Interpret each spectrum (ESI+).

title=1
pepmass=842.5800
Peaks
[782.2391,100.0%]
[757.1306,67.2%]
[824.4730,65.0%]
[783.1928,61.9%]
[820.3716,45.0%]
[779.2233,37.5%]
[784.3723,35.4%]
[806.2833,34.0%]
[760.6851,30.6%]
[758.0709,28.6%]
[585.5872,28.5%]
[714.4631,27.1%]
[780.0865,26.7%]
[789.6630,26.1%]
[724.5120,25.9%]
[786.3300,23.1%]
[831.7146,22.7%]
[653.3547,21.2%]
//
Ion formula probably C50H76N5O6+. This ion alone may not settle the call. RT 869 s.

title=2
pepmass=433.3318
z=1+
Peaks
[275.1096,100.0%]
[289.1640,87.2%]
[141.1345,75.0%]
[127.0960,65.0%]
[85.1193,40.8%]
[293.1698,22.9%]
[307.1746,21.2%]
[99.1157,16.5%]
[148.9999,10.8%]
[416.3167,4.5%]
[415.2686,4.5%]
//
Ion formula probably C27H45O4+. A better scan would help confirm this. Some main peaks are unassigned, so the spectrum may be mixed. RT 871 s.

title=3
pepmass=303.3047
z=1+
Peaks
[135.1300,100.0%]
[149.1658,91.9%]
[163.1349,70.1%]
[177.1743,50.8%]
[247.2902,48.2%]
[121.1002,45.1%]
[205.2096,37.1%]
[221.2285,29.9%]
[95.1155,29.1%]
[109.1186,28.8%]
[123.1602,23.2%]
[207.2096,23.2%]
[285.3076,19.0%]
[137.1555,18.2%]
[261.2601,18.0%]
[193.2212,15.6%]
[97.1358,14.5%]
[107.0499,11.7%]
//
The ion is C22H39+. A better scan would help confirm this. Some main peaks are unassigned, so the spectrum may be mixed. RT 834 s.

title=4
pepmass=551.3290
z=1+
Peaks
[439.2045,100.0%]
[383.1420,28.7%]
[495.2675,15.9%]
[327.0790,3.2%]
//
Neutral losses: C4H8 to 495.2675. Fragment formulas: 495.2675 C30H40O4P+, 439.2045 C26H32O4P+, 383.1420 C22H24O4P+. [M+H]+ of C34H47O4P; best candidate, uncertain: bis(2,4-ditert-butylphenyl) phenyl phosphate, CC(C)(C)c1ccc(OP(=O)(Oc2ccccc2)Oc2ccc(C(C)(C)C)cc2C(C)(C)C)c(C(C)(C)C)c1. Class: Organic phosphoric acids and derivatives. Estimated probability 0.55. RT 897 s.
Candidates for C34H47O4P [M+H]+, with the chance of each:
  bis(2,4-ditert-butylphenyl) phenyl phosphate, CC(C)(C)c1ccc(OP(=O)(Oc2ccccc2)Oc2ccc(C(C)(C)C)cc2C(C)(C)C)c(C(C)(C)C)c1 0.55
  not listed 0.45

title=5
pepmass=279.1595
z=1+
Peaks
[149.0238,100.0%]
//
Tentatively Dibutyl phthalate, CCCCOC(=O)c1ccccc1C(=O)OCCCC or a related isomer (C16H22O4, [M+H]+). Class: Benzene and substituted derivatives. Estimated probability 0.52. RT 887 s.
Candidates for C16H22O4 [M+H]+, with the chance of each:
  Dibutyl phthalate, CCCCOC(=O)c1ccccc1C(=O)OCCCC 0.52
  Diisobutyl phthalate, CC(C)COC(=O)c1ccccc1C(=O)OCC(C)C 0.06
  Octyl hydrogen phthalate, CCCCCCCCOC(=O)c1ccccc1C(=O)O 0.05
  not listed 0.37

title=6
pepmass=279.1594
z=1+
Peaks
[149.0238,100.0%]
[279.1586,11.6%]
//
Tentatively Dibutyl phthalate, CCCCOC(=O)c1ccccc1C(=O)OCCCC or a related isomer (C16H22O4, [M+H]+). Class: Benzene and substituted derivatives. Estimated probability 0.51. RT 930 s.
Candidates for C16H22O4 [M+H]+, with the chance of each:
  Dibutyl phthalate, CCCCOC(=O)c1ccccc1C(=O)OCCCC 0.51
  Diisobutyl phthalate, CC(C)COC(=O)c1ccccc1C(=O)OCC(C)C 0.07
  MEHP, CCCCC(CC)COC(=O)c1ccccc1C(=O)O 0.05
  not listed 0.37

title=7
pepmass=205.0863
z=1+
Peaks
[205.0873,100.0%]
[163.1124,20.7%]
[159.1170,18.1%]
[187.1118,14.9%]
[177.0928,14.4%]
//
Ion formula probably C12H13O3+. A better scan would help confirm this. RT 848 s.

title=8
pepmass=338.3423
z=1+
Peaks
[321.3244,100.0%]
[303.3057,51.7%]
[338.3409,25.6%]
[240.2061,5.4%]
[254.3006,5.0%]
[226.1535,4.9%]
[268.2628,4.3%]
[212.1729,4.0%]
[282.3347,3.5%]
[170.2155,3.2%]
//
Neutral losses: H2O + NH3 to 303.3057. The ion is C22H44NO+. A better scan would help confirm this. Some main peaks are unassigned, so the spectrum may be mixed. RT 885 s.

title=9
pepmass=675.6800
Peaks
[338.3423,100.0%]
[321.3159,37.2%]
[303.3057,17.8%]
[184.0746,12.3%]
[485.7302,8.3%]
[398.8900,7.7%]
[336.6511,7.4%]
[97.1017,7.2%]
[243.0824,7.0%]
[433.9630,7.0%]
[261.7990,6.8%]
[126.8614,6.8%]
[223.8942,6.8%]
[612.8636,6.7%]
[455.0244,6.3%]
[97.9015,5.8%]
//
Ion formula probably C44H87N2O2+. A better scan would help confirm this. Estimated probability 0.75. RT 831 s.

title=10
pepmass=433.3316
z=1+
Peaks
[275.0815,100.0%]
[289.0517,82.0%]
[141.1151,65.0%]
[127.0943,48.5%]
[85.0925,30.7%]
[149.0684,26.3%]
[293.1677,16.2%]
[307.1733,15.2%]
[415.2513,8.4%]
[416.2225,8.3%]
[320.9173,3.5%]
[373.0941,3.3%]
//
Ion formula probably C27H45O4+. A better scan would help confirm this. Some main peaks are unassigned, so the spectrum may be mixed. RT 896 s.

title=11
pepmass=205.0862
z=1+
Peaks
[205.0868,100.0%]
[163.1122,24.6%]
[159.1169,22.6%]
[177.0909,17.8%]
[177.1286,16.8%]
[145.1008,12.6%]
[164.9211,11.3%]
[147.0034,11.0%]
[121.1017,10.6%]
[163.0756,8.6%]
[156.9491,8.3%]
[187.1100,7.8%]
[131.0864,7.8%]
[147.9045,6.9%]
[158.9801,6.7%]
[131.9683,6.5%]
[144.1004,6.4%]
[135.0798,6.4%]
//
Neutral losses: CO to 177.0909, C2H2O to 163.0756, C2H2O3 to 131.0864. Ion formula probably C12H13O3+. A better scan would help confirm this. RT 915 s.

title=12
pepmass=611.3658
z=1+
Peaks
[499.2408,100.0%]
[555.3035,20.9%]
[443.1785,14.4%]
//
Neutral losses: C4H8 to 555.3035. Fragment formulas: 555.3035 C36H44O3P+, 499.2408 C32H36O3P+. Ion formula probably C40H52O3P+. Class: Benzene and substituted derivatives. Estimated probability 0.66. RT 938 s.
Candidates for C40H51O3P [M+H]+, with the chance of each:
  CC(C)(C)c1ccc(OP(Oc2ccc(-c3ccccc3)cc2)Oc2ccc(C(C)(C)C)cc2C(C)(C)C)c(C(C)(C)C)c1 (in silico) 0.10
  not listed 0.90

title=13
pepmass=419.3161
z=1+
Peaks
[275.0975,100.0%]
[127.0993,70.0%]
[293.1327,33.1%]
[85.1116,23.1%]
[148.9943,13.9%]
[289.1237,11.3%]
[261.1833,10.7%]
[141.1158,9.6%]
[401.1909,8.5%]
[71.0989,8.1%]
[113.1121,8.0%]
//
Ion formula probably C26H43O4+. A better scan would help confirm this. Some main peaks are unassigned, so the spectrum may be mixed. RT 807 s.

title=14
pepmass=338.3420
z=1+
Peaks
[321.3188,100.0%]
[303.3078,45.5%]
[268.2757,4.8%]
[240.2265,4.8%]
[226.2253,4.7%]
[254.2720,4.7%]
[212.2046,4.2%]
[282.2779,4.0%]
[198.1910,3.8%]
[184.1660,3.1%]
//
Ion formula probably C22H44NO+. RT 831 s.

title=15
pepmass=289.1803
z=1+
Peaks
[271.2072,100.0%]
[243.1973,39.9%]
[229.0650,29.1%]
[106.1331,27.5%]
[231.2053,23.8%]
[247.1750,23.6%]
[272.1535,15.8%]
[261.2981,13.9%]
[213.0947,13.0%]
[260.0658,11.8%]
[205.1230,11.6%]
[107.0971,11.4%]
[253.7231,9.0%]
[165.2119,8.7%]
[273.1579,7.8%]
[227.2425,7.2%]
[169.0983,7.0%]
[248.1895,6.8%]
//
Ion formula probably C18H25O3+. A better scan would help confirm this. Some main peaks are unassigned, so the spectrum may be mixed. RT 925 s.

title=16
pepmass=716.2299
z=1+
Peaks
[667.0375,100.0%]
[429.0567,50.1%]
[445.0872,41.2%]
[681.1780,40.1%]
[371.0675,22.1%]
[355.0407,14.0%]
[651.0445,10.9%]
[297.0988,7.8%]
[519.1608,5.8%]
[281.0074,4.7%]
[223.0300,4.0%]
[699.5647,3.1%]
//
Reads as siloxane background ion. A better scan would help confirm this. Estimated probability 0.93. RT 903 s.

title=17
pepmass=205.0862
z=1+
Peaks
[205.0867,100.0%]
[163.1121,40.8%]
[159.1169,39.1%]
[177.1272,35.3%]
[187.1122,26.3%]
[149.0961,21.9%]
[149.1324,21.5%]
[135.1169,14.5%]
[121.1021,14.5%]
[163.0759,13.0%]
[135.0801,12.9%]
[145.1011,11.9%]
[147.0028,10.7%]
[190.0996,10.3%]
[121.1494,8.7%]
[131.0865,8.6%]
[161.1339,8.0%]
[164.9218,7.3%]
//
Neutral losses: C2H2O to 163.0759, C2H2O3 to 131.0865. Ion formula probably C12H13O3+. A better scan would help confirm this. RT 946 s.

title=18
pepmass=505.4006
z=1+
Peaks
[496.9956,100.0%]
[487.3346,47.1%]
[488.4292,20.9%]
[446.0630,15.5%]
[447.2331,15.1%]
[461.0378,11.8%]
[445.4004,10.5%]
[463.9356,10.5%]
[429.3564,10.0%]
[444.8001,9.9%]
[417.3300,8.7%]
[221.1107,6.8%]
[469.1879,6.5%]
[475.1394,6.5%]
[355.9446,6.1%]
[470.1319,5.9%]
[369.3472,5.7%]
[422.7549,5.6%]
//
Ion formula probably C30H53N2O4+. A better scan would help confirm this. Some main peaks are unassigned, so the spectrum may be mixed. RT 949 s.

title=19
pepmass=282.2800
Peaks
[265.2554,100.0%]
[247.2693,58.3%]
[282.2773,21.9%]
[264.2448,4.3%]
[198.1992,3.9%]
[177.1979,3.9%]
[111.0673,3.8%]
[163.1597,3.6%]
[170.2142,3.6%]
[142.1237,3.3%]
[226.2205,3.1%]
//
The ion is C18H36NO+. A better scan would help confirm this. RT 828 s.

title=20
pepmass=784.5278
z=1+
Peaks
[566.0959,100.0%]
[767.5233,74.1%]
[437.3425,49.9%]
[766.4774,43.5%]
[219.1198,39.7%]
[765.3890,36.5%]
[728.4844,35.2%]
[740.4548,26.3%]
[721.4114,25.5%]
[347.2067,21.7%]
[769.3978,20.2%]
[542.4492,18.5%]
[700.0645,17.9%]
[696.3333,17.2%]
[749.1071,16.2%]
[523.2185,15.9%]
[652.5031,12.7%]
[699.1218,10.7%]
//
Ion formula probably C48H70N3O6+. This ion alone may not settle the call. RT 854 s.

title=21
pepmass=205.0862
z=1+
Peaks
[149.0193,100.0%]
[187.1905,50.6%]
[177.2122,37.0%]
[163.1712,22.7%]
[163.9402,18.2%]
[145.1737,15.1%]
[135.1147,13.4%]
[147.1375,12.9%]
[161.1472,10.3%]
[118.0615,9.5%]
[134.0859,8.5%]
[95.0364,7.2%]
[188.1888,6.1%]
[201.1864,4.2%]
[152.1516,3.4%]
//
The ion is C12H13O3+. A better scan would help confirm this. Some main peaks are unassigned, so the spectrum may be mixed. RT 884 s.

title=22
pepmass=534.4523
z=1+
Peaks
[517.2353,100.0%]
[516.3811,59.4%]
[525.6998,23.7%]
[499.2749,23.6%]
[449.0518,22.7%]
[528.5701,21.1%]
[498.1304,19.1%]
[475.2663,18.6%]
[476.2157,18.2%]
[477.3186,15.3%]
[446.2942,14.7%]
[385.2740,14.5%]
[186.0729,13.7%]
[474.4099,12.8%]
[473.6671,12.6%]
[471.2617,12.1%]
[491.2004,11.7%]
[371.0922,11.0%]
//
Ion formula probably C33H60NO4+. A better scan would help confirm this. Some main peaks are unassigned, so the spectrum may be mixed. RT 935 s.

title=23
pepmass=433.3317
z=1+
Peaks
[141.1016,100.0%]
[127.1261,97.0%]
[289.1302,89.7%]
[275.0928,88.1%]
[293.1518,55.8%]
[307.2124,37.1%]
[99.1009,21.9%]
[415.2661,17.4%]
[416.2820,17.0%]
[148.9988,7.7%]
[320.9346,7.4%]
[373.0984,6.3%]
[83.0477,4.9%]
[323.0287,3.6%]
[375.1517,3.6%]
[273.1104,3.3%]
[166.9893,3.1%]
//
Ion formula probably C27H45O4+. A better scan would help confirm this. Some main peaks are unassigned, so the spectrum may be mixed. RT 835 s.

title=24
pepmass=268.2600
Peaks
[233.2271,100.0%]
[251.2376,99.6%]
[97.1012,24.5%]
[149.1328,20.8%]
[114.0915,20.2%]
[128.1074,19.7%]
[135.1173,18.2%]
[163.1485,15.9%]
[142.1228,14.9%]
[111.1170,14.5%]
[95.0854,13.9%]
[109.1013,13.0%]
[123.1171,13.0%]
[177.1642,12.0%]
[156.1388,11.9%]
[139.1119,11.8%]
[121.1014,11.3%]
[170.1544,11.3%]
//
Not annotated. RT 827 s.

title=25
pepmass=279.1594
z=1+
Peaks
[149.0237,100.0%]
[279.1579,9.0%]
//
Tentatively Dibutyl phthalate, CCCCOC(=O)c1ccccc1C(=O)OCCCC or a related isomer (C16H22O4, [M+H]+). Class: Benzene and substituted derivatives. Estimated probability 0.51. RT 858 s.
Candidates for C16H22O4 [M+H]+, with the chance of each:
  Dibutyl phthalate, CCCCOC(=O)c1ccccc1C(=O)OCCCC 0.51
  Diisobutyl phthalate, CC(C)COC(=O)c1ccccc1C(=O)OCC(C)C 0.07
  MEHP, CCCCC(CC)COC(=O)c1ccccc1C(=O)O 0.05
  not listed 0.37

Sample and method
Source: Homo sapiens
Mass spectrometer: LTQ Velos ETD
Clinical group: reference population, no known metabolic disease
Method: LC-MS/MS lipidomics, positive mode
Material: cerebrospinal fluid
Title: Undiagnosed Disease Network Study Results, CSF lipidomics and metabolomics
